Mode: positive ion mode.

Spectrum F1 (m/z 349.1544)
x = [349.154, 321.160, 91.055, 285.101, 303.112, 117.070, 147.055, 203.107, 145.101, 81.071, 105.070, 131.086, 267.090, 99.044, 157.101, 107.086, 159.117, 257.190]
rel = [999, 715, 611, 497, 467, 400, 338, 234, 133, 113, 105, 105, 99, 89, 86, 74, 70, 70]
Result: Ion formula probably C21H21N2O3+. Collision energy 27.5.
Annotated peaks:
81.071 = C6H9+
91.055 = C7H7+
99.044 = C5H7O2+
105.070 = C8H9+
107.086 = C8H11+
117.070 = C9H9+
131.086 = C10H11+
145.101 = C11H13+
147.055 = C8H7N2O+
157.101 = C12H13+
159.117 = C12H15+
203.107 = C13H15O2+
267.090 = C16H13NO3+•
321.160 = C20H21N2O2+
349.154 = precursor

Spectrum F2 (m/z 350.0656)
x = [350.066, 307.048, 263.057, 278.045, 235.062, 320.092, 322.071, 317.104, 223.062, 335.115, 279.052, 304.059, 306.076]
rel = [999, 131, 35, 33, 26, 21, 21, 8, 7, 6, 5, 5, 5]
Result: Ion C19H12NO6+, likely [M+H]+ of C19H11NO6; structure open. Collision energy 27.5.
Annotated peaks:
263.057 = C16H9NO3+•
307.048 = C17H9NO5+•
322.071 = C18H12NO5+
350.066 = precursor

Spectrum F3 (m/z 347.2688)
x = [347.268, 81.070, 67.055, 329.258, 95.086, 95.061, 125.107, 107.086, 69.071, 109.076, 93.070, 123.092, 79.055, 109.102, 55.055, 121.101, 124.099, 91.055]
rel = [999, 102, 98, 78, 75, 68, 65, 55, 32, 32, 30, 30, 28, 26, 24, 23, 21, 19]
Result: Ion formula probably C21H35N2O2+. Collision energy 27.5.
Annotated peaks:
55.055 = C4H7+
67.055 = C5H7+
69.071 = C5H9+
79.055 = C6H7+
81.070 = C6H9+
91.055 = C7H7+
93.070 = C7H9+
95.061 = C5H7N2+
95.086 = C7H11+
107.086 = C8H11+
109.076 = C6H9N2+
109.102 = C8H13+
121.101 = C9H13+
123.092 = C7H11N2+
125.107 = C7H13N2+
329.258 = C21H33N2O+
347.268 = precursor

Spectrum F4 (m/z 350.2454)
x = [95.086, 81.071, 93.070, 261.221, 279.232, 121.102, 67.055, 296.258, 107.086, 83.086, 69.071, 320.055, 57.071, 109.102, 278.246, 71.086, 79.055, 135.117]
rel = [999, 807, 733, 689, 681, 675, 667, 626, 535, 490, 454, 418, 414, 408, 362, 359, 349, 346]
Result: Fragments with one fitting formula: 135.117 C10H15+, 121.102 C9H13+, 109.102 C8H13+, 107.086 C8H11+, 95.086 C7H11+, 93.070 C7H9+, 83.086 C6H11+, 81.071 C6H9+, 79.055 C6H7+. Formula candidates: C17H37NO4P+ 0.43. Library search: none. Collision energy 27.5.

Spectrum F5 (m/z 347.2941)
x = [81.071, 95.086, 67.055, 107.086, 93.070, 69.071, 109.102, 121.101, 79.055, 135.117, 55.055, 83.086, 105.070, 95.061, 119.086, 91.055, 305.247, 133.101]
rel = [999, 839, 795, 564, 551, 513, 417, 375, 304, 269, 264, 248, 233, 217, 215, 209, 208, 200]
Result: Tentatively the lipid FA 23:4 (C23H38O2, [M+H]+). Collision energy 27.5.
Annotated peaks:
55.055 = C4H7+
67.055 = C5H7+
69.071 = C5H9+
79.055 = C6H7+
81.071 = C6H9+
83.086 = C6H11+
91.055 = C7H7+
93.070 = C7H9+
95.086 = C7H11+
105.070 = C8H9+
107.086 = C8H11+
109.102 = C8H13+
119.086 = C9H11+
121.101 = C9H13+
133.101 = C10H13+
135.117 = C10H15+
305.247 = C20H33O2+

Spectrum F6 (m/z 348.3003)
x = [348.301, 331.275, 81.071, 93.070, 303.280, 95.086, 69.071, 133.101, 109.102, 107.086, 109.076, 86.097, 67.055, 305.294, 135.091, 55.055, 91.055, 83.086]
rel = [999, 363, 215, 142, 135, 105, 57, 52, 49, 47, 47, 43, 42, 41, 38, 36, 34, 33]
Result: Ion C21H38N3O+, likely [M+H]+ of C21H37N3O; structure open. Collision energy 27.5.
Annotated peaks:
55.055 = C4H7+
67.055 = C5H7+
69.071 = C5H9+
81.071 = C6H9+
83.086 = C6H11+
86.097 = C5H12N+
91.055 = C7H7+
93.070 = C7H9+
95.086 = C7H11+
107.086 = C8H11+
109.076 = C6H9N2+
109.102 = C8H13+
133.101 = C10H13+
135.091 = C8H11N2+
303.280 = C20H35N2+
331.275 = C21H35N2O+
348.301 = precursor

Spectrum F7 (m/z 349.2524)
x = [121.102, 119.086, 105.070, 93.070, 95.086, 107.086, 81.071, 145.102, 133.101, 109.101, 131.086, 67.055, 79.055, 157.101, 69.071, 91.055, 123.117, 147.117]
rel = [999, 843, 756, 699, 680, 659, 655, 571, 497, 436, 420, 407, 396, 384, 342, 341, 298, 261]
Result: Formula candidates: C25H33O+ 0.85. Assuming C25H33O+: main product ions: 157.101 C12H13+, 147.117 C11H15+, 145.102 C11H13+, 133.101 C10H13+, 131.086 C10H11+, 123.117 C9H15+, 121.102 C9H13+, 119.086 C9H11+, 109.101 C8H13+, 107.086 C8H11+, 105.070 C8H9+, 95.086 C7H11+, 93.070 C7H9+, 91.055 C7H7+, 81.071 C6H9+, 79.055 C6H7+, 69.071 C5H9+, 67.055 C5H7+. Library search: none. Collision energy 27.5.

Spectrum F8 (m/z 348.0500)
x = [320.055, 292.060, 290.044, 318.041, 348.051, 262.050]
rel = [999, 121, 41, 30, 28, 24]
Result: Mass differences fit CO to 320.055. Formula candidates: C11H14N3O8S+ 0.46. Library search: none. Collision energy 27.5.

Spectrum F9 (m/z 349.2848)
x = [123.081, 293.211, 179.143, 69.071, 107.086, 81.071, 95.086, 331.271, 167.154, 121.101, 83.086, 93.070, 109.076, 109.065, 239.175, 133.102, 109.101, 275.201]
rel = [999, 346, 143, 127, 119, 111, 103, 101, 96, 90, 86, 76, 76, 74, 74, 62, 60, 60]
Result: Fragments with one fitting formula: 167.154 C10H19N2+, 133.102 C10H13+, 123.081 C8H11O+, 121.101 C9H13+, 109.101 C8H13+, 109.076 C6H9N2+, 109.065 C7H9O+, 107.086 C8H11+, 95.086 C7H11+, 93.070 C7H9+, 83.086 C6H11+, 81.071 C6H9+. No formula scored well. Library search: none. Collision energy 27.5.

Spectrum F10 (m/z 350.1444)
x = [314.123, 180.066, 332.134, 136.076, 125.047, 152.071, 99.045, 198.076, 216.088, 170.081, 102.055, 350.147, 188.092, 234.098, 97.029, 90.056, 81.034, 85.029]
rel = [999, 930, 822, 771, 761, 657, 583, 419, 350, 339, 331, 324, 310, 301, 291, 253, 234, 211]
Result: Ion C14H24NO9+, likely [M+H]+ of C14H23NO9; structure open. Collision energy 27.5.
Annotated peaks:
81.034 = C5H5O+
85.029 = C4H5O2+
90.056 = C3H8NO2+
97.029 = C5H5O2+
99.045 = C5H7O2+
102.055 = C4H8NO2+
125.047 = C6H7NO2+•
136.076 = C8H10NO+
152.071 = C8H10NO2+
170.081 = C8H12NO3+
180.066 = C9H10NO3+
188.092 = C8H14NO4+
198.076 = C9H12NO4+
216.088 = C9H14NO5+
234.098 = C9H16NO6+
314.123 = C14H20NO7+
332.134 = C14H22NO8+
350.147 = precursor

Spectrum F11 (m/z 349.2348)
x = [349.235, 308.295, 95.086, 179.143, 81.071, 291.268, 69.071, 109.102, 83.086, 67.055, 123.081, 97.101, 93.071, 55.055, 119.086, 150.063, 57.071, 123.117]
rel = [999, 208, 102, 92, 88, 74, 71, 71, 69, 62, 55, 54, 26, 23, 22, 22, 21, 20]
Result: Fragments with one fitting formula: 123.117 C9H15+, 123.081 C8H11O+, 119.086 C9H11+, 109.102 C8H13+, 97.101 C7H13+, 95.086 C7H11+, 93.071 C7H9+, 81.071 C6H9+. No formula scored well. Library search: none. Collision energy 27.5.

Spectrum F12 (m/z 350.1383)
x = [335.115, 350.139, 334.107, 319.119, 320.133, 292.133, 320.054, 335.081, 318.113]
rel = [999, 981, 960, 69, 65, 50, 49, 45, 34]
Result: [M]+ of C21H20NO4; a weak lead is 13-Methylberberine chloride, COc1ccc2c(C)c3[n+](cc2c1OC)CCc1cc2c(cc1-3)OCO2 or something close to it. Class: Protoberberine alkaloids and derivatives. Collision energy 27.5.
Annotated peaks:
292.133 = C19H18NO2+
334.107 = C20H16NO4+
335.115 = C20H17NO4+•
350.139 = precursor
Structure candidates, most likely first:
0.47 13-Methylberberine chloride, COc1ccc2c(C)c3[n+](cc2c1OC)CCc1cc2c(cc1-3)OCO2 as [M]+
0.08 COc1cc2c(cc1OC)=C1CC=c3cc4c(cc3=C1N(C)C=2)OCO4 as [M+H]+
0.04 COc1ccc2cc3[n+](c(C)c2c1OC)CCc1cc2c(cc1-3)OCO2 as [M]+
0.03 COc1ccc2c3c([n+](C)cc2c1OC)-c1cc2c(cc1CC3)OCO2 as [M]+ (in silico)
0.38 other

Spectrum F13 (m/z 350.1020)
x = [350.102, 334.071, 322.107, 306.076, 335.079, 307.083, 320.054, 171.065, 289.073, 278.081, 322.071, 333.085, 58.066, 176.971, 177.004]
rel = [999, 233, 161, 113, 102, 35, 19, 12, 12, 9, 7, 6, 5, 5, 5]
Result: Ion C20H16NO5+, likely [M+H]+ of C20H15NO5; structure open. Collision energy 27.5.
Annotated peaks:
306.076 = C18H12NO4+
320.054 = C18H10NO5+
322.107 = C19H16NO4+
334.071 = C19H12NO5+
335.079 = C19H13NO5+•
350.102 = precursor
Structure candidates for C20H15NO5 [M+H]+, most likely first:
0.20 COc1cc2cc3c4cc5c(cc4ccn3c(=O)c2cc1OC)OCO5
0.05 COc1cc2c(=O)[nH]c3c4cc5c(cc4ccc3c2cc1OC)OCO5
0.75 other

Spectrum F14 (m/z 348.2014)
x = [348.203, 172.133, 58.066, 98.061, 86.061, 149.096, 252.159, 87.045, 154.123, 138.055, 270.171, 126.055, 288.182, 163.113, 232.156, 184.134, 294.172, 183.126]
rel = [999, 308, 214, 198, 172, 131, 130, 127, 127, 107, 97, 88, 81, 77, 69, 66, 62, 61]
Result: Mass differences fit C2H4O2 to 288.182. Fragments with one fitting formula: 172.133 C9H18NO2+, 163.113 C11H15O+, 154.123 C9H16NO+, 149.096 C10H13O+, 138.055 C7H8NO2+, 126.055 C6H8NO2+, 98.061 C5H8NO+, 87.045 C4H7O2+, 86.061 C4H8NO+. No formula scored well. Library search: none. Collision energy 27.5.

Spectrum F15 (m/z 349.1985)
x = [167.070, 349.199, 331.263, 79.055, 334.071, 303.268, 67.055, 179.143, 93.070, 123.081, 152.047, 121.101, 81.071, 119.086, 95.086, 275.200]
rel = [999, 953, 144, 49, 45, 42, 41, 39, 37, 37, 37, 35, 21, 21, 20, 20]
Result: Ion formula probably C18H30NaO5+. Collision energy 27.5.
Annotated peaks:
67.055 = C5H7+
79.055 = C6H7+
167.070 = C9H11O3+
349.199 = precursor

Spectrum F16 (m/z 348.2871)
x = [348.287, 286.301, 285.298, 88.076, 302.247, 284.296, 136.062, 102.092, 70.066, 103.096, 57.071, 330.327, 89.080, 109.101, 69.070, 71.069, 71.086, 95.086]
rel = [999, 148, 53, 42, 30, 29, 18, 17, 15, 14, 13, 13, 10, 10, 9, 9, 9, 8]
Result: Fragments with one fitting formula: 136.062 C5H6N5+, 109.101 C8H13+, 102.092 C5H12NO+, 95.086 C7H11+, 88.076 C4H10NO+, 69.070 C5H9+. No formula scored well. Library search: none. Collision energy 27.5.

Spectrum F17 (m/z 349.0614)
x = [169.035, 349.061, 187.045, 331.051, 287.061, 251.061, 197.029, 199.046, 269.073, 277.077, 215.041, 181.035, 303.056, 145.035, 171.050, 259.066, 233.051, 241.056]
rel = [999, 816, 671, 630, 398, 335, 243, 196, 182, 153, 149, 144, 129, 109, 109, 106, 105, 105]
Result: Mass differences fit H2O to 331.051, CH2O2 to 303.056. No formula scored well. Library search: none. Collision energy 27.5.

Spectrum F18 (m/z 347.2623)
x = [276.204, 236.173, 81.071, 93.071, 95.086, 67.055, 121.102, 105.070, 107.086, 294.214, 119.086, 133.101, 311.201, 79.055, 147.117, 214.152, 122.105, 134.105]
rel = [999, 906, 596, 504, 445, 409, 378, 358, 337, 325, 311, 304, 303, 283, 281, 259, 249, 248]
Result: Fragments with one fitting formula: 147.117 C11H15+, 133.101 C10H13+, 121.102 C9H13+, 119.086 C9H11+, 107.086 C8H11+, 105.070 C8H9+, 95.086 C7H11+, 93.071 C7H9+, 81.071 C6H9+. No formula scored well. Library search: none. Collision energy 27.5.

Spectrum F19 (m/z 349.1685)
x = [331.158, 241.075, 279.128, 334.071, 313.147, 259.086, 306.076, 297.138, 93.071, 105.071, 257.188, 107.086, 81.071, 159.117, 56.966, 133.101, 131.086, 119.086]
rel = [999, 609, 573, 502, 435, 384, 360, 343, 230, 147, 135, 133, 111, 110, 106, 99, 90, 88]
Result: Mass differences fit H2O to 331.158, 2 H2O to 313.147. Fragments with one fitting formula: 159.117 C12H15+, 133.101 C10H13+, 119.086 C9H11+, 107.086 C8H11+, 105.071 C8H9+, 93.071 C7H9+. No formula scored well. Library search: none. Collision energy 27.5.

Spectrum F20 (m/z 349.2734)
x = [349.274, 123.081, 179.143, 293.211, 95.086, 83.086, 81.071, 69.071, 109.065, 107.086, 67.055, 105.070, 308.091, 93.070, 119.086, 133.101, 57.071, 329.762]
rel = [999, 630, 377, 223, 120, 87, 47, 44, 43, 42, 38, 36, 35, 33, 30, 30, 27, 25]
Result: Ion C22H37O3+, likely [M+H]+ of C22H36O3; structure open. Collision energy 27.5.
Annotated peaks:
57.071 = C4H9+
67.055 = C5H7+
69.071 = C5H9+
81.071 = C6H9+
83.086 = C6H11+
93.070 = C7H9+
95.086 = C7H11+
105.070 = C8H9+
107.086 = C8H11+
109.065 = C7H9O+
119.086 = C9H11+
123.081 = C8H11O+
133.101 = C10H13+
179.143 = C12H19O+
293.211 = C18H29O3+
349.274 = precursor
Structure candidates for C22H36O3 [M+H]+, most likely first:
0.38 12,15-Epoxy-13,14-dimethyleicosa-10,12,14-trienoic acid, CCCCCc1oc(C=CCCCCCCCCC(=O)O)c(C)c1C
0.62 other

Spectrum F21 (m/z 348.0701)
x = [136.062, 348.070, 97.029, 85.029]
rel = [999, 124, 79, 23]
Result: Likely adenosine 5'-monophosphate, Nc1ncnc2c1ncn2C1OC(COP(=O)(O)O)C(O)C1O (C10H14N5O7P, [M+H]+). Collision energy 27.5.
Annotated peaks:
97.029 = C5H5O2+
136.062 = C5H6N5+ protonated adenine
348.070 = precursor
Structure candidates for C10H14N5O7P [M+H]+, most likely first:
0.79 adenosine 5'-monophosphate, Nc1ncnc2c1ncn2C1OC(COP(=O)(O)O)C(O)C1O
0.05 2'-Adenylic acid, Nc1ncnc2c1ncn2C1OC(CO)C(O)C1OP(=O)(O)O
0.04 3'-AMP, Nc1ncnc2c1ncn2C1OC(CO)C(OP(=O)(O)O)C1O
0.03 7-(5-O-phosphono-ribofuranosyl)-7H-purin-2-amine, N=c1nc2ncn(C3OC(COP(=O)(O)O)C(O)C3O)c2c[nH]1
0.09 other

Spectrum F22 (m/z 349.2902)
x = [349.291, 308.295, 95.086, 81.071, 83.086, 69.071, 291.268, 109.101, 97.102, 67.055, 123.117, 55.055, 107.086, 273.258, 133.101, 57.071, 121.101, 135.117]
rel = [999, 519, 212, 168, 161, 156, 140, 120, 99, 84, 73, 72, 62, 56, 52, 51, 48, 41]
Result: Fragments with one fitting formula: 135.117 C10H15+, 133.101 C10H13+, 123.117 C9H15+, 121.101 C9H13+, 109.101 C8H13+, 107.086 C8H11+, 97.102 C7H13+, 95.086 C7H11+. No formula scored well. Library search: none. Collision energy 27.5.

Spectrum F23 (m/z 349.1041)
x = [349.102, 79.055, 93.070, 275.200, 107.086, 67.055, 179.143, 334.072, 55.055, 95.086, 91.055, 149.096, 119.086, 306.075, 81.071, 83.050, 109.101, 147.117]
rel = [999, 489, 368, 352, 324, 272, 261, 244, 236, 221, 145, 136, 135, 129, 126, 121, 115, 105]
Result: Fragments with one fitting formula: 149.096 C10H13O+, 147.117 C11H15+, 119.086 C9H11+, 109.101 C8H13+, 107.086 C8H11+, 95.086 C7H11+, 93.070 C7H9+, 91.055 C7H7+, 83.050 C5H7O+, 81.071 C6H9+. No formula scored well. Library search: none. Collision energy 27.5.

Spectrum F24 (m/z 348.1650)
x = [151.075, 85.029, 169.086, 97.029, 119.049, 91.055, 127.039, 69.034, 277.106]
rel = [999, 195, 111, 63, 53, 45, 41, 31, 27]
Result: [M+NH4]+ of C15H22O8; probably COc1cc(CCO)ccc1OC1OC(CO)C(O)C(O)C1O or a near isomer. Collision energy 27.5.
Annotated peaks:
85.029 = C4H5O2+
91.055 = C7H7+
97.029 = C5H5O2+
119.049 = C8H7O+
127.039 = C6H7O3+
151.075 = C9H11O2+
169.086 = C9H13O3+
Structure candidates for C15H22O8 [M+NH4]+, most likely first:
0.12 COc1cc(CCO)ccc1OC1OC(CO)C(O)C(O)C1O
0.08 COc1cc(CCOC2OC(CO)C(O)C(O)C2O)ccc1O
0.03 COc1ccc(CCO)cc1OC1OC(CO)C(O)C(O)C1O (in silico)
0.77 other

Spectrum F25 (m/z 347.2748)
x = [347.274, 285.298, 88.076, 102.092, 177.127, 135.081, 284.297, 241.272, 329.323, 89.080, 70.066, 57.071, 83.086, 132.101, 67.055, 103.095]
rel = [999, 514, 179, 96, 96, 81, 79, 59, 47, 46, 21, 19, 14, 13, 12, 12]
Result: Fragments with one fitting formula: 135.081 C9H11O+, 102.092 C5H12NO+, 88.076 C4H10NO+. No formula scored well. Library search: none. Collision energy 27.5.

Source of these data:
Source given for the study: Coptis chinensis
MS platform: Q Exactive
Study: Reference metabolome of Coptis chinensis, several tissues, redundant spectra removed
